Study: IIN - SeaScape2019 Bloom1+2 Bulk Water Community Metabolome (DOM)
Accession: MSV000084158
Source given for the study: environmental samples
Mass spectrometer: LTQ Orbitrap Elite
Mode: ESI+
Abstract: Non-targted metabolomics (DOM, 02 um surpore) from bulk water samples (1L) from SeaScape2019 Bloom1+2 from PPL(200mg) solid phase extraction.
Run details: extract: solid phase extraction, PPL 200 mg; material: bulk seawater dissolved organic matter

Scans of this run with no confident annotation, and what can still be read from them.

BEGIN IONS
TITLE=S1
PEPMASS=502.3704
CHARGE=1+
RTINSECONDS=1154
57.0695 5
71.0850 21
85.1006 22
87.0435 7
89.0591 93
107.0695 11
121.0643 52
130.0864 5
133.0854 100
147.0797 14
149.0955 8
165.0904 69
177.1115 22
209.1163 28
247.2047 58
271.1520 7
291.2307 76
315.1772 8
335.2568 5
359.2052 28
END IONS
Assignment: Tentatively CCCCCCCCCc1ccc(OCCOCCOCCOCCOCCOCCO)cc1 or a related isomer (C27H48O7, [M+NH4]+). Class: Benzene and substituted derivatives. (p = 0.51).
Annotated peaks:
57.0695 C4H9+
71.0850 C5H11+
85.1006 C6H13+
87.0435 C4H7O2+
107.0695 C4H11O3+
121.0643 C8H9O+
147.0797 C10H11O+
149.0955 C10H13O+
165.0904 C10H13O2+
209.1163 C12H17O3+
247.2047 C17H27O+
271.1520 C14H23O5+
359.2052 C18H31O7+ (C9H21N lost)
Ranked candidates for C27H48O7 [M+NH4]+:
CCCCCCC(C)(C)c1ccc(OCCOCCOCCOCCOCCOCCO)cc1 (0.21)
CCCCCCCCCc1ccc(OCCOCCOCCOCCOCCOCCO)cc1 (0.14)
something else (0.65)

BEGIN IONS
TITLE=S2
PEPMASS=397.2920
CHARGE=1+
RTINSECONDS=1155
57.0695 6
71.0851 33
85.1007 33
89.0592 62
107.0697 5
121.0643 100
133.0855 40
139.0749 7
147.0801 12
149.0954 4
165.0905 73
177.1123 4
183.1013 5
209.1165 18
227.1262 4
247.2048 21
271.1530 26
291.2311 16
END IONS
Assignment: Tentatively nonoxynol 4, CCCCCCCCCc1ccc(OCCOCCOCCOCCO)cc1 or a related isomer (C23H40O5, [M+H]+). (p = 0.51).
Annotated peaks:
57.0695 C4H9+
71.0851 C5H11+
85.1007 C6H13+
107.0697 C4H11O3+
121.0643 C8H9O+
139.0749 C8H11O2+
147.0801 C10H11O+
149.0954 C10H13O+
165.0905 C10H13O2+
183.1013 C10H15O3+
209.1165 C12H17O3+ (C11H24O2 lost)
227.1262 C12H19O4+ (C11H22O lost)
247.2048 C17H27O+ (C6H14O4 lost)
271.1530 C14H23O5+ (C9H18 lost)
291.2311 C19H31O2+ (C4H10O3 lost)
Ranked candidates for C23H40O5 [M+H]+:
CCCCCCC(C)(C)c1ccc(OCCOCCOCCOCCO)cc1 (0.17)
nonoxynol 4, CCCCCCCCCc1ccc(OCCOCCOCCOCCO)cc1 (0.15)
something else (0.68)

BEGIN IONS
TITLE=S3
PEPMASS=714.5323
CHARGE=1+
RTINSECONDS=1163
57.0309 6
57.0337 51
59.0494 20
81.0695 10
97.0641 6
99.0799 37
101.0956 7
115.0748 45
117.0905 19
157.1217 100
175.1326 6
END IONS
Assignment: Best ion formula, uncertain: C36H76NO12+. Another ion of the same compound would help confirm this. (p = 0.57).
Annotated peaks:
57.0337 C3H5O+
59.0494 C3H7O+
81.0695 C6H9+
97.0641 C6H9O+
99.0799 C6H11O+
101.0956 C6H13O+
115.0748 C6H11O2+
117.0905 C6H13O2+
157.1217 C9H17O2+
175.1326 C9H19O3+

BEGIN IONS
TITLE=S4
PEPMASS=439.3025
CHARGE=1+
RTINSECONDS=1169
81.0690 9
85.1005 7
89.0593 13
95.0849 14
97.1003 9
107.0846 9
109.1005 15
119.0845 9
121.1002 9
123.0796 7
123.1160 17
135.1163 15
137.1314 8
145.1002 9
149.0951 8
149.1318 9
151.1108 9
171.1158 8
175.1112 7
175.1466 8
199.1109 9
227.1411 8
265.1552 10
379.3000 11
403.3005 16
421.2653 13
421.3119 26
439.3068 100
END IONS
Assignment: Small ions: 171.1158 C13H15+, 151.1108 C10H15O+, 149.1318 C11H17+, 149.0951 C10H13O+, 145.1002 C11H13+, 137.1314 C10H17+, 135.1163 C10H15+, 123.1160 C9H15+, 123.0796 C8H11O+, 121.1002 C9H13+, 119.0845 C9H11+, 109.1005 C8H13+, 107.0846 C8H11+, 97.1003 C7H13+, 95.0849 C7H11+, 89.0593 C4H9O2+, 85.1005 C6H13+, 81.0690 C6H9+. Commonly read as 89.0593 (polyethylene glycol unit), though other structures fit. Formula: undetermined. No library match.

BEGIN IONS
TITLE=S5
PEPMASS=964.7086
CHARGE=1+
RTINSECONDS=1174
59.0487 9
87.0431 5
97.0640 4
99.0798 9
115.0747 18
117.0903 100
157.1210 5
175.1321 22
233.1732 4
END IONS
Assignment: [M+NH4]+ of C48H98O17, probably CC(O)COC(C)COC(C)COC(C)COC(C)COC(C)COC(C)COC(C)COC(C)COC(C)COC(C)COC(C)COC(C)COC(C)COC(C)COC(C)CO. Class: Organooxygen compounds. (p = 0.73).
Annotated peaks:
59.0487 C3H7O+
87.0431 C4H7O2+
97.0640 C6H9O+
99.0798 C6H11O+
115.0747 C6H11O2+
117.0903 C6H13O2+
157.1210 C9H17O2+
175.1321 C9H19O3+
233.1732 C12H25O4+
Ranked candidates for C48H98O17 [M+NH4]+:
CC(O)COC(C)COC(C)COC(C)COC(C)COC(C)COC(C)COC(C)COC(C)COC(C)COC(C)COC(C)COC(C)COC(C)COC(C)COC(C)CO (0.73)
something else (0.27)

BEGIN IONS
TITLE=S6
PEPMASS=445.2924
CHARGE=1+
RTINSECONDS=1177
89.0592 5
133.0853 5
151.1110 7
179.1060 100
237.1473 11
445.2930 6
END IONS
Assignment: Candidate ion formulas, none certain: C27H41O5+ (85% of fragment height). If C27H41O5+: fragments: 237.1473 C14H21O3+, 179.1060 C11H15O2+, 151.1110 C10H15O+. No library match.

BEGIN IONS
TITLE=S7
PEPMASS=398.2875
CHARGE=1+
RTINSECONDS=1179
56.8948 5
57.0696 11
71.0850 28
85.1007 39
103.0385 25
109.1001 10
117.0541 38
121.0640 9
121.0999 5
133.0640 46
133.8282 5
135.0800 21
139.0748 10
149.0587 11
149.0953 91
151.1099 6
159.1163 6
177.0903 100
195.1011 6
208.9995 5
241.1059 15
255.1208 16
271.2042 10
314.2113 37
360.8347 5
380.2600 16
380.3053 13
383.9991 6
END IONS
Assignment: Candidate ion formulas, none certain: C22H40NO5+ (82% of fragment height). If C22H40NO5+: fragment formulas: 314.2113 C20H28NO2+, 271.2042 C19H27O+, 255.1208 C13H19O5+, 241.1059 C12H17O5+, 195.1011 C11H15O3+, 177.0903 C11H13O2+, 159.1163 C12H15+, 149.0953 C10H13O+, 149.0587 C9H9O2+, 139.0748 C8H11O2+, 135.0800 C9H11O+, 133.0640 C9H9O+, 121.0999 C9H13+, 121.0640 C8H9O+, 117.0541 C5H9O3+, 109.1001 C8H13+, 103.0385 C4H7O3+, 85.1007 C6H13+, 71.0850 C5H11+, 57.0696 C4H9+. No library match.

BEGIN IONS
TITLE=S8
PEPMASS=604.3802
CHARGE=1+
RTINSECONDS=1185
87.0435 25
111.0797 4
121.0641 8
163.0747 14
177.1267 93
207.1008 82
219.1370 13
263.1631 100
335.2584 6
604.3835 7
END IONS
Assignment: [M+NH4]+ of C34H50O8, probably Cc1cc(CCC(=O)OCCOCCOCCOC(=O)CCc2cc(C)c(O)c(C(C)(C)C)c2)cc(C(C)(C)C)c1O. Class: Benzene and substituted derivatives. (p = 0.83).
Annotated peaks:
87.0435 C4H7O2+
111.0797 C7H11O+
121.0641 C8H9O+
163.0747 C10H11O2+
177.1267 C12H17O+
207.1008 C12H15O3+
219.1370 C14H19O2+
263.1631 C16H23O3+
604.3835 precursor
Ranked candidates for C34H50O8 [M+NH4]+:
Cc1cc(CCC(=O)OCCOCCOCCOC(=O)CCc2cc(C)c(O)c(C(C)(C)C)c2)cc(C(C)(C)C)c1O (0.83)
something else (0.17)
